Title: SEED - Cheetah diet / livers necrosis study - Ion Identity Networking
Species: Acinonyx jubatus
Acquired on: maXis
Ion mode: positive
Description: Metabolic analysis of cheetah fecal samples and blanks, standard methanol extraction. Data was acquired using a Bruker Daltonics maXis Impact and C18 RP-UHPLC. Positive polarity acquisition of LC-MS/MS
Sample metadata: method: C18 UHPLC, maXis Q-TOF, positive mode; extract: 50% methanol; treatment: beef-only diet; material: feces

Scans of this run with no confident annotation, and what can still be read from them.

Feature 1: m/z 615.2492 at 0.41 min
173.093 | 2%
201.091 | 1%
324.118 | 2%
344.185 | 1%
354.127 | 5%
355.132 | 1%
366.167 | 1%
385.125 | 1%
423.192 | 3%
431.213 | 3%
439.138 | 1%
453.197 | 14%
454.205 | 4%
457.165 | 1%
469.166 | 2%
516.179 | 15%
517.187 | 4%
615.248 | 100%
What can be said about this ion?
Ion formula probably C24H40N4NaO13+. Estimated probability 0.54.
Fragment ions: 615.248: precursor; 517.187: C19H32N3NaO12+•; 516.179: C19H31N3NaO12+ (loss of C5H9NO); 457.165: C14H30N2NaO13+; 453.197: C18H30N4NaO8+; 385.125: C16H21N2O9+; 366.167: C17H24N3O6+; 354.127: C13H21N3NaO7+; 344.185: C20H26NO4+; 324.118: C12H19N3NaO6+; 201.091: C13H13O2+; 173.093: C7H13N2O3+

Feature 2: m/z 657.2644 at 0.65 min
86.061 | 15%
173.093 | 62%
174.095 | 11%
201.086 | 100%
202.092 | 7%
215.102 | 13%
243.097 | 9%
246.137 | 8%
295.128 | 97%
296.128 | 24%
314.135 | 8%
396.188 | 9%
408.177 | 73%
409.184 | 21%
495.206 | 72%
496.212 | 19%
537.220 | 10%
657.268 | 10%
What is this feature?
C28H41N4O14+; most likely C28H40N4O14 as [M+H]+. No structure assigned. Estimated probability 0.82.
Fragment ions: 657.268: precursor; 409.184: C19H27N3O7+•; 408.177: C19H26N3O7+; 396.188: C16H30NO10+; 314.135: C13H20N3O6+; 296.128: C18H18NO3+; 243.097: C10H15N2O5+; 215.102: C9H15N2O4+; 173.093: C7H13N2O3+; 86.061: C4H8NO+

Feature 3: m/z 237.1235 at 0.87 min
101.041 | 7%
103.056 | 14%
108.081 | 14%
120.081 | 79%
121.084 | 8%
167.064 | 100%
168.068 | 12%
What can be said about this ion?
C12H17N2O3+; most likely C12H16N2O3 as [M+H]+. No structure assigned.

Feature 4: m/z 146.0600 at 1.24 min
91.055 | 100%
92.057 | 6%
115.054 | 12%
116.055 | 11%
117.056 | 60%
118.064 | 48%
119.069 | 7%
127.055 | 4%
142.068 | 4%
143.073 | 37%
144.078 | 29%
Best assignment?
The ion is C9H8NO+. A better scan would help confirm this.

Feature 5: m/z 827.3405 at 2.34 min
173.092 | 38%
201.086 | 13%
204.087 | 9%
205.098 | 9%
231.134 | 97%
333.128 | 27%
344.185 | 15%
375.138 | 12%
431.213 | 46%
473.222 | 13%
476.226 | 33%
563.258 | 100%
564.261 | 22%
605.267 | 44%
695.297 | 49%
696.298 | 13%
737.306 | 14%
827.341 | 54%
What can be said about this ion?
Losses from the precursor: C5H8O4 to 695.297. Small ions: 173.092 C7H13N2O3+. No formula scored well. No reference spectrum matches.

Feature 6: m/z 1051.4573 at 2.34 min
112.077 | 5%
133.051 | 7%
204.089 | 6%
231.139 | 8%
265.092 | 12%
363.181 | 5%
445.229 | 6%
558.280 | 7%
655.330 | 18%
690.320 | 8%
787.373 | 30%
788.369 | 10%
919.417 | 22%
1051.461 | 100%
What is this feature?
Losses from the precursor: C5H8O4 to 919.417. Small ions: 133.051 C6H5N4+. No formula scored well. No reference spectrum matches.

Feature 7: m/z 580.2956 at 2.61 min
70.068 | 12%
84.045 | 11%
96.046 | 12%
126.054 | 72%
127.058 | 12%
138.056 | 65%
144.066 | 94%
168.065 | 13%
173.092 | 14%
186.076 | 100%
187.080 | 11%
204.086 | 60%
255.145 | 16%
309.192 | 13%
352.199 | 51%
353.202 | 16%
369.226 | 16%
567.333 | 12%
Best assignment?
Small ions: 173.092 C7H13N2O3+, 144.066 C6H10NO3+, 138.056 C7H8NO2+, 84.045 C4H6NO+. No formula scored well. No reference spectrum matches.

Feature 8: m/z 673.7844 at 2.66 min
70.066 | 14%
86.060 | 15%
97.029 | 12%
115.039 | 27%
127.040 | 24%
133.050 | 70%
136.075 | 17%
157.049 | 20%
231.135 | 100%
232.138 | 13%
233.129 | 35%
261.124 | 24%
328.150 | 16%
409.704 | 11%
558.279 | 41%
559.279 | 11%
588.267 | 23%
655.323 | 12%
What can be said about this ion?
Small ions: 133.050 C5H9O4+, 115.039 C5H7O3+, 97.029 C5H5O2+, 86.060 C4H8NO+. No formula scored well. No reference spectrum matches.

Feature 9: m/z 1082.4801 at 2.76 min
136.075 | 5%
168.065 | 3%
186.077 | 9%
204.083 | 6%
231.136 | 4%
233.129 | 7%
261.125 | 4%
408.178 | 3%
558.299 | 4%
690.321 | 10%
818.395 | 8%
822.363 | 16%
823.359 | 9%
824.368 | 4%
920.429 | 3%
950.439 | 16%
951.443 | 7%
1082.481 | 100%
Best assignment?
Losses from the precursor: C5H8O4 to 950.439, C6H10O5 to 920.429. No formula scored well. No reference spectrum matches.

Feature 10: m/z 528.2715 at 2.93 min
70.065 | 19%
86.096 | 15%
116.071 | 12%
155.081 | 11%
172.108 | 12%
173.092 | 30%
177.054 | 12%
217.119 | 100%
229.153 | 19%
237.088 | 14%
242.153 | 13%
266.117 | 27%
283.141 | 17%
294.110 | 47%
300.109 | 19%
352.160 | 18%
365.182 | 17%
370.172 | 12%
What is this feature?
Small ions: 173.092 C7H13N2O3+, 172.108 C7H14N3O2+, 116.071 C5H10NO2+, 86.096 C5H12N+, 70.065 C4H8N+. No formula scored well. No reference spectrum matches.

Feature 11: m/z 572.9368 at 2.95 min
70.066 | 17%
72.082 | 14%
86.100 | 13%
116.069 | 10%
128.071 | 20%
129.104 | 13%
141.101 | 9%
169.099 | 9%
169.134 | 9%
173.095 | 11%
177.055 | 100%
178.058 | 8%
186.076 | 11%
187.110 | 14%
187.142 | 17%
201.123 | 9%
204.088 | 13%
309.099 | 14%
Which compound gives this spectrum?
Small ions: 169.134 C9H17N2O+, 128.071 C6H10NO2+, 72.082 C4H10N+. No formula scored well. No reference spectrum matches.

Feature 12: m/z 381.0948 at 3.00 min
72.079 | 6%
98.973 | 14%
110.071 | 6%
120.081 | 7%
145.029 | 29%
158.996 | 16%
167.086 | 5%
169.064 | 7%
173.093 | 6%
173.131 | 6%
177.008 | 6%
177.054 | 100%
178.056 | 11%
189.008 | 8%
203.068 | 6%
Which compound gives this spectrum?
Small ions: 120.081 C8H10N+, 110.071 C5H8N3+. No formula scored well. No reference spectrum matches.

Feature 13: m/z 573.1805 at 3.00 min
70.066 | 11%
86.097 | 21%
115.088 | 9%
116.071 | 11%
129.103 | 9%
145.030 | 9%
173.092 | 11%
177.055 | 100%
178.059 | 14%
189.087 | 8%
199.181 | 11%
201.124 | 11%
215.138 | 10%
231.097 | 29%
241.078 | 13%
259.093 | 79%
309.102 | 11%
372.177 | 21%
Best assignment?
Small ions: 173.092 C7H13N2O3+, 129.103 C6H13N2O+, 116.071 C5H10NO2+, 86.097 C5H12N+. No formula scored well. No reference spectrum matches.

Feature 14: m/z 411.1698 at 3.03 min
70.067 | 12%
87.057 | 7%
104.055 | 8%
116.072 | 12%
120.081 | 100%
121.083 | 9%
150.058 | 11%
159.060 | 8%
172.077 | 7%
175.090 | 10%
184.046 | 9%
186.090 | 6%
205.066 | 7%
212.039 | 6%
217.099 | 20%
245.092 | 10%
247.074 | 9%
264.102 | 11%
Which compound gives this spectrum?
Tentatively Phe-Asn-Met, CSCCC(NC(=O)C(CC(N)=O)NC(=O)C(N)Cc1ccccc1)C(=O)O or a related isomer (C18H26N4O5S, [M+H]+). Estimated probability 0.65.
Candidates for C18H26N4O5S [M+H]+, with the chance of each: 65% Phe-Asn-Met, CSCCC(NC(=O)C(CC(N)=O)NC(=O)C(N)Cc1ccccc1)C(=O)O; 35% none of these
Fragment ions: 212.039: C9H10NO3S+; 205.066: C15H9O+; 175.090: C7H15N2OS+; 159.060: C6H11N2OS+; 150.058: C5H12NO2S+; 120.081: C8H10N+

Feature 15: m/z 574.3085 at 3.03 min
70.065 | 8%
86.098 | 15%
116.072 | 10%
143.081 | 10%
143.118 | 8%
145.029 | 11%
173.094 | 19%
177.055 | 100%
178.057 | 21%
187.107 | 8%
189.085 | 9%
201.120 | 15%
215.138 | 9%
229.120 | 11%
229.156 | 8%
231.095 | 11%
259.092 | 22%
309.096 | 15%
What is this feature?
Small ions: 143.118 C7H15N2O+, 70.065 C4H8N+. No formula scored well. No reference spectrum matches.

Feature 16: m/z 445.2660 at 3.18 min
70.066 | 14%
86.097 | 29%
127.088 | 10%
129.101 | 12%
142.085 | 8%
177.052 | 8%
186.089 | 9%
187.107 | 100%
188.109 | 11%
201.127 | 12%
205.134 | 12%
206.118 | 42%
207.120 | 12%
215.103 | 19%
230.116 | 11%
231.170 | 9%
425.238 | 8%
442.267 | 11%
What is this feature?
C20H37N4O7+; most likely C20H36N4O7 as [M+H]+. No structure assigned. Likely class: Polypeptides. A better scan would help confirm this. Estimated probability 0.90.
Candidates for C20H36N4O7 [M+H]+, with the chance of each: 15% CC(C)CC(NC(=O)C(NC(=O)C(N)CC(=O)O)C(C)C)C(=O)NC(C(=O)O)C(C)C (in silico); 4% CCC(C)C(NC(=O)C(NC(=O)C(N)CC(=O)O)C(C)C)C(=O)NC(C(=O)O)C(C)C (in silico); 81% none of these
Fragment ions: 231.170: C11H23N2O3+; 215.103: C9H15N2O4+; 206.118: C12H16NO2+; 205.134: C12H17N2O+; 201.127: C12H15N3+•; 187.107: C8H15N2O3+; 127.088: C6H11N2O+; 86.097: C5H12N+; 70.066: C4H8N+

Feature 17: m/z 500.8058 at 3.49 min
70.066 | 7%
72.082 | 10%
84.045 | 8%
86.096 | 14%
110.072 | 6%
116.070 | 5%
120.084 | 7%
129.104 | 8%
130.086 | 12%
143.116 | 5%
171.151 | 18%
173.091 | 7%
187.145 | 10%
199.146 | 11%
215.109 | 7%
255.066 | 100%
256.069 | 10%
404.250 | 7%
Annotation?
Small ions: 86.096 C5H12N+, 84.045 C4H6NO+. No formula scored well. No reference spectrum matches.

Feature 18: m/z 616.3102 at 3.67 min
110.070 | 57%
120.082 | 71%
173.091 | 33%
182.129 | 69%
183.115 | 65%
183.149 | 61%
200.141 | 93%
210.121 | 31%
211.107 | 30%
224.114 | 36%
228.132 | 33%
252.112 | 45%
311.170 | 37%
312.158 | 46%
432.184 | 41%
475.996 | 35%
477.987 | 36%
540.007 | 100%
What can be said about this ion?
No formula scored well. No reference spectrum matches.

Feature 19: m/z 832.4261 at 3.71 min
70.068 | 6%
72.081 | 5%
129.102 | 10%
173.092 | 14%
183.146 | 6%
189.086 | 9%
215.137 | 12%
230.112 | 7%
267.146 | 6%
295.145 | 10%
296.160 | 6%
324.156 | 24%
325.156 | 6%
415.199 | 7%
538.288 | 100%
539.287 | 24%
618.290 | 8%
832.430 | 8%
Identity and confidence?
C43H58N7O10+; most likely C43H57N7O10 as [M+H]+. No structure assigned. Estimated probability 0.90.
Candidates for C43H57N7O10 [M+H]+, with the chance of each: 18% CC(C)C(NC(=O)C1CCCN1C(=O)C(CCC(=O)O)NC(=O)C1CCCN1C(=O)C1CCCN1C(=O)C(Cc1ccccc1)NC(=O)C(N)Cc1ccccc1)C(=O)O (in silico); 82% none of these
Fragment ions: 832.430: precursor; 618.290: C28H40N7O9+; 538.288: C25H40N5O8+; 325.156: C19H21N2O3+; 295.145: C18H19N2O2+; 267.146: C12H19N4O3+; 173.092: C7H13N2O3+; 129.102: C6H13N2O+; 72.081: C4H10N+

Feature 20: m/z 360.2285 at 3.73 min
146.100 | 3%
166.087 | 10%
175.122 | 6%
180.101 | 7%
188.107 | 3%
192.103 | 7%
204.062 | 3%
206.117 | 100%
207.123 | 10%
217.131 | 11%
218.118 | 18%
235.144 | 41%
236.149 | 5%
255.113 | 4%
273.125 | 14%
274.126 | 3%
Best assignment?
Ion formula probably C20H30N3O3+. Another ion of the same compound would help confirm this. Estimated probability 0.86.
Fragment ions: 235.144: C13H19N2O2+; 218.118: C13H16NO2+; 206.117: C12H16NO2+; 192.103: C11H14NO2+; 180.101: C10H14NO2+; 166.087: C9H12NO2+

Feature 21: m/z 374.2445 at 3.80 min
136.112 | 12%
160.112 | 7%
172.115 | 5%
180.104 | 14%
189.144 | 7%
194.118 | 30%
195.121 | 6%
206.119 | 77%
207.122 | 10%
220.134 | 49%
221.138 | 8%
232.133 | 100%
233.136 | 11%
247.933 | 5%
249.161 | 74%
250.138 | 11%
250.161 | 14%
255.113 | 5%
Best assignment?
C21H32N3O3+; most likely C21H31N3O3 as [M+H]+. No structure assigned. Estimated probability 0.84.
Fragment ions: 249.161: C14H21N2O2+; 232.133: C14H18NO2+; 220.134: C13H18NO2+; 206.119: C12H16NO2+; 194.118: C11H16NO2+; 160.112: C11H14N+; 136.112: C9H14N+

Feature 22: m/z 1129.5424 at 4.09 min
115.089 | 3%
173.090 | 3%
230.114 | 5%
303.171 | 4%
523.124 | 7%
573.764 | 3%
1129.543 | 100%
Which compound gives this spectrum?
The ion is C53H86NaO24+. Another ion of the same compound would help confirm this.

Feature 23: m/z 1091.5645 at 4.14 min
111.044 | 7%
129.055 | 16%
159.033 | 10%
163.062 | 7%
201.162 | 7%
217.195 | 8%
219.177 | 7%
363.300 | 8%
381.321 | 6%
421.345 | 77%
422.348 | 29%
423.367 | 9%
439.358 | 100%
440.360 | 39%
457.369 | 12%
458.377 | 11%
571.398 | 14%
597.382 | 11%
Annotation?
C53H87O23+; most likely C53H86O23 as [M+H]+. No structure assigned.

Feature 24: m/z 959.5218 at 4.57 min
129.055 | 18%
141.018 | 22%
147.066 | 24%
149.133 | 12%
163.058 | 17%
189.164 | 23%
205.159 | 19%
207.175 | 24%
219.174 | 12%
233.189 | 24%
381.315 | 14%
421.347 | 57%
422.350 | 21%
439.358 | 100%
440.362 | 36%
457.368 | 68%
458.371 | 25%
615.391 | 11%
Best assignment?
Tentatively CC1OC(OC2C(OC3C(OC4CCC5(C)C(CCC6(C)C5CC=C5C7CC(C)(CO)CC(O)C7(C)CCC56C)C4(C)CO)OC(C(=O)O)C(O)C3O)OC(CO)C(O)C2O)C(O)C(O)C1O or a related isomer (C48H78O19, [M+H]+). Estimated probability 0.53.
Candidates for C48H78O19 [M+H]+, with the chance of each: 26% CC1OC(OC2C(OC3C(OC4CCC5(C)C(CCC6(C)C5CC=C5C7CC(C)(CO)CC(O)C7(C)CCC56C)C4(C)CO)OC(C(=O)O)C(O)C3O)OC(CO)C(O)C2O)C(O)C(O)C1O; 11% soyasaponin A3, CC1OC(OC2C(OC3C(OC4CCC5(C)C(CCC6(C)C5CC=C5C7CC(C)(C)C(O)C(O)C7(C)CCC56C)C4(C)CO)OC(C(=O)O)C(O)C3O)OC(CO)C(O)C2O)C(O)C(O)C1O; 5% CC1OC(OC2C(OC3C(OC4CCC5(C)C(CCC6(C)C5CC=C5C7CC(C)(CO)C(C)C(O)C7(C)CCC56C)C4CO)OC(C(=O)O)C(O)C3O)OC(CO)C(O)C2O)C(O)C(O)C1O; 58% none of these
Fragment ions: 615.391: C36H55O8+; 457.368: C30H49O3+; 439.358: C30H47O2+; 421.347: C30H45O+; 381.315: C27H41O+; 219.174: C15H23O+; 207.175: C14H23O+; 205.159: C14H21O+; 189.164: C14H21+; 149.133: C11H17+; 147.066: C6H11O4+; 141.018: C6H5O4+; 129.055: C6H9O3+

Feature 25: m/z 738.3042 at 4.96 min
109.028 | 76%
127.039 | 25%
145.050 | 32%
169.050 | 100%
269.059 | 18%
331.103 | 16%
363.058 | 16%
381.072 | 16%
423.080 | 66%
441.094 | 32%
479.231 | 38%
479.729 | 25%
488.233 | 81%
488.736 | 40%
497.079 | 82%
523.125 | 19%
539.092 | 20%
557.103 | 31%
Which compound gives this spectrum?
Small ions: 127.039 C6H7O3+, 109.028 C6H5O2+. No formula scored well. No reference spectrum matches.
